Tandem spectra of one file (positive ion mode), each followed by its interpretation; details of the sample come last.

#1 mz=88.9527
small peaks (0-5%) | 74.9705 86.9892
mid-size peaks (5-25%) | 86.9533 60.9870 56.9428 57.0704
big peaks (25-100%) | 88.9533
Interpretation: Reads as inorganic or metal-containing ion. (p = 0.80). Observed at 779 s.

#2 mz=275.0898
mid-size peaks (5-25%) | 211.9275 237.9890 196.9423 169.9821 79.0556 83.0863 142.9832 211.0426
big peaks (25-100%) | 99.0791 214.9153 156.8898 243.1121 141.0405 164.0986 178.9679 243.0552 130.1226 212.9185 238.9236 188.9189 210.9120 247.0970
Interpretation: Tentative composition C13H16NaO5+. Another ion of the same compound would help confirm this. Some main peaks are unassigned, so the spectrum may be mixed. Observed at 782 s.

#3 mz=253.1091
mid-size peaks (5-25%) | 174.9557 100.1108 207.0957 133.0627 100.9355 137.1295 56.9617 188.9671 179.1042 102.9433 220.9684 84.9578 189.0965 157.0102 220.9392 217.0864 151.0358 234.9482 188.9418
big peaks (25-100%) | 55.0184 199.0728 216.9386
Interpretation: Tentative composition C13H17O5+. This scan alone may not settle the call. Some main peaks are unassigned, so the spectrum may be mixed. Observed at 785 s.

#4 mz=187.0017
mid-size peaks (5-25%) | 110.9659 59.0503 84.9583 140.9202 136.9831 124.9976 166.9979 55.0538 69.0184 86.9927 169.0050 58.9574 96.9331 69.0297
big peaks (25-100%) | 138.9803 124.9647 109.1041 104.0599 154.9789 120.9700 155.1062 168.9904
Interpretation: Neutral losses: H2O to 168.9904. No confident formula. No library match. Observed at 787 s.

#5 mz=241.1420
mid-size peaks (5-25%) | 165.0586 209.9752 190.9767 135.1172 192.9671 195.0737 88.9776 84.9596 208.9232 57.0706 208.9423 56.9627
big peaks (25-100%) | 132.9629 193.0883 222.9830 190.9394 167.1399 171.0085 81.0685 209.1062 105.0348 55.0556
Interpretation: Neutral losses: C2H2O3 to 167.1399. No confident formula. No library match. Observed at 788 s.

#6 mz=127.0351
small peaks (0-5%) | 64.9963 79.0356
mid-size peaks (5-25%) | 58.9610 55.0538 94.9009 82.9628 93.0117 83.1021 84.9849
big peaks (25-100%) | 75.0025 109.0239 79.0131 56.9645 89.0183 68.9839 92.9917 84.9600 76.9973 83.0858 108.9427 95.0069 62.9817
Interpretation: Neutral losses: H2O to 109.0239. No confident formula. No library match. Observed at 790 s.

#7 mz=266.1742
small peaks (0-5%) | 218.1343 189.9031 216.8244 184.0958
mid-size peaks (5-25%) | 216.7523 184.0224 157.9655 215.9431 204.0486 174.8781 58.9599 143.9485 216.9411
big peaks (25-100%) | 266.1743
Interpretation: Composition C13H25NNaO3+; not identified further. Another ion of the same compound would help confirm this. Observed at 791 s.

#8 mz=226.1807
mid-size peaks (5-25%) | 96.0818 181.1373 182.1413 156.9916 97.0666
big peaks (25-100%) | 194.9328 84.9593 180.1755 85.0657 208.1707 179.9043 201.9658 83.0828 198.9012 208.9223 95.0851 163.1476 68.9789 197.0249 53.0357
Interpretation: C13H24NO2+; most likely C13H23NO2 as [M+H]+. No structure assigned. Some main peaks are unassigned, so the spectrum may be mixed. Observed at 793 s.

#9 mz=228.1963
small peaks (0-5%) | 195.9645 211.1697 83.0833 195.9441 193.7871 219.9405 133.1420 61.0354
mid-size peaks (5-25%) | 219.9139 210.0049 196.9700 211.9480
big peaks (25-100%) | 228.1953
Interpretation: Tentative composition C13H26NO2+. Observed at 793 s.

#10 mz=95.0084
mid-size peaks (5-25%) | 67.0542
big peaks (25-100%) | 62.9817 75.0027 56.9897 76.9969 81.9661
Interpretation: Neutral losses: H2O to 76.9969, HF to 75.0027, CH4O to 62.9817. No confident formula. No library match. Observed at 804 s.

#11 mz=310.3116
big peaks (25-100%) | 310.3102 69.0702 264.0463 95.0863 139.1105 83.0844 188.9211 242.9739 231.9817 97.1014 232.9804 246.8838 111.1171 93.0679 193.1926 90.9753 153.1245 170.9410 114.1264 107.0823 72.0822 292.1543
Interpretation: Tentative composition C20H40NO+. Some main peaks are unassigned, so the spectrum may be mixed. Observed at 814 s.

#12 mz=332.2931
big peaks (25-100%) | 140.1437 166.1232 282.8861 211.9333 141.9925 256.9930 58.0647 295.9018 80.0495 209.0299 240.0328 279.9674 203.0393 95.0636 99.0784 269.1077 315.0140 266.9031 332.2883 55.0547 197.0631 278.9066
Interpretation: Tentative composition C20H39NNaO+. Another ion of the same compound would help confirm this. Some main peaks are unassigned, so the spectrum may be mixed. Observed at 817 s.

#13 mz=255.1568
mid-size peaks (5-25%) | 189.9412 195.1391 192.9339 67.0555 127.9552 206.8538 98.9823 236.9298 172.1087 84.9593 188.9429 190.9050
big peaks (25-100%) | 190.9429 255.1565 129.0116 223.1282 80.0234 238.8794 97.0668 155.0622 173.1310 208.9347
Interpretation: No confident formula. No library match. Observed at 819 s.

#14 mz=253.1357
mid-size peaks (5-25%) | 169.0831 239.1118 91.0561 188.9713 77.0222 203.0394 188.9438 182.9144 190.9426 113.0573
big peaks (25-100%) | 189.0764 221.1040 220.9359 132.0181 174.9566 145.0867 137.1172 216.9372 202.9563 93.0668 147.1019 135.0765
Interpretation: No confident formula. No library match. Observed at 823 s.

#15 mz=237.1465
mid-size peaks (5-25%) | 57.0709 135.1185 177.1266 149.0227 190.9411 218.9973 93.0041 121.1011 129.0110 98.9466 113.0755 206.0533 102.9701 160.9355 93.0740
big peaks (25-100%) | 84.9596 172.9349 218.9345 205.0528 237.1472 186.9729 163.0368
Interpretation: No confident formula. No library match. Observed at 829 s.

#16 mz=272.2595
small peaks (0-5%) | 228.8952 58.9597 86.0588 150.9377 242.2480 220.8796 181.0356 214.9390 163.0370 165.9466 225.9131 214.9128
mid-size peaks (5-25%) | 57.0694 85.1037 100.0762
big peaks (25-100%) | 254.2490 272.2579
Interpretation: C16H34NO2+; most likely C16H33NO2 as [M+H]+. No structure assigned. This scan alone may not settle the call. (p = 0.84). Observed at 830 s.
Peaks:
  m/z 272.2579 C16H34NO2+ precursor
  m/z 254.2490 C16H32NO+ (H2O lost)
  m/z 242.2480 C15H32NO+ (CH2O lost)
  m/z 100.0762 C5H10NO+
  m/z 57.0694 C4H9+

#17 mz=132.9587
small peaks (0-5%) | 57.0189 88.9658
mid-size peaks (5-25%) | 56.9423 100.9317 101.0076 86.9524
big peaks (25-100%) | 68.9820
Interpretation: Reads as inorganic or metal-containing ion. (p = 0.80). Observed at 832 s.

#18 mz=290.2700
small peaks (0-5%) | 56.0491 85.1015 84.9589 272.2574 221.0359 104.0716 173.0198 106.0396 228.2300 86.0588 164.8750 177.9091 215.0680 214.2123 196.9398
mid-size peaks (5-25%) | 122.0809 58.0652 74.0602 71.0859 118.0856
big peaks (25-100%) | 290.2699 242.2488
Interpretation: [M+H]+ of C16H35NO3; a weak lead is N,N-bis(2-hydroxyethyl)dodecan-1-amine oxide, CCCCCCCCCCCC[N+]([O-])(CCO)CCO or something close to it. (p = 0.50). Observed at 834 s.
Ranked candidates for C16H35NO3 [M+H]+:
  N,N-bis(2-hydroxyethyl)dodecan-1-amine oxide, CCCCCCCCCCCC[N+]([O-])(CCO)CCO: 0.47
  not listed: 0.53
Peaks:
  m/z 290.2699 C16H36NO3+ precursor
  m/z 272.2574 C16H34NO2+ (H2O lost)
  m/z 242.2488 C15H32NO+ (CH4O2 lost)
  m/z 122.0809 C4H12NO3+
  m/z 118.0856 C5H12NO2+
  m/z 104.0716 C4H10NO2+
  m/z 85.1015 C6H13+
  m/z 74.0602 C3H8NO+
  m/z 71.0859 C5H11+
  m/z 58.0652 C3H8N+
  m/z 56.0491 C3H6N+

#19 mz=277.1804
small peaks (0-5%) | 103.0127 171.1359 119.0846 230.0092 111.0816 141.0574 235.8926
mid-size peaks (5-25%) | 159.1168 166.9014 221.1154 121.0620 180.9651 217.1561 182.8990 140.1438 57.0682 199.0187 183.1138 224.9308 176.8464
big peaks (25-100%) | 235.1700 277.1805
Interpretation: C17H25O3+; most likely C17H24O3 as [M+H]+. No structure assigned. (p = 0.77). Observed at 836 s.
Ranked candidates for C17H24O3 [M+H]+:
  CC(=O)OC1CC(C)C2C3C1C2(C)C(=O)C=CC3(C)C: 0.06
  CC(=O)OC1CC(C)C2C3C1C2(C)C=CC(=O)C3(C)C: 0.05
  not listed: 0.89
Peaks:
  m/z 277.1805 C17H25O3+ precursor
  m/z 235.1700 C15H23O2+ (C2H2O lost)
  m/z 159.1168 C12H15+
  m/z 119.0846 C9H11+
  m/z 111.0816 C7H11O+

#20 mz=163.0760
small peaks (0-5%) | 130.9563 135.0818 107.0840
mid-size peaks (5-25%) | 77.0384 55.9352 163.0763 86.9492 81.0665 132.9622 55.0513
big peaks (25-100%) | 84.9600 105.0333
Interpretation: Composition C10H11O2+; not identified further. Some main peaks are unassigned, so the spectrum may be mixed. Observed at 837 s.

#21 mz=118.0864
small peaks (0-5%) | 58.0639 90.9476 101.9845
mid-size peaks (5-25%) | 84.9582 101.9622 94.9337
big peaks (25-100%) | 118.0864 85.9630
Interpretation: Reads as inorganic or metal-containing ion. (p = 0.80). Observed at 840 s.

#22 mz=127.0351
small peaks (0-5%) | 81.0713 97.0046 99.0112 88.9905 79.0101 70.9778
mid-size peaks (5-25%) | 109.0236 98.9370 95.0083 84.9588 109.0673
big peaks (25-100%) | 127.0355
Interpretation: Neutral losses: H2O to 109.0236, CH4O to 95.0083. No confident formula. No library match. Observed at 841 s.

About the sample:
Acquired on: 6545 Q-TOF LC/MS
Run type: blank
Dataset: Untargeted metabolomics of mice BALF (treatment of ARDS with EVs)
Keywords: BALF, Mouse, ARDS, Lung inflammation, Extracellular vesicles
Repository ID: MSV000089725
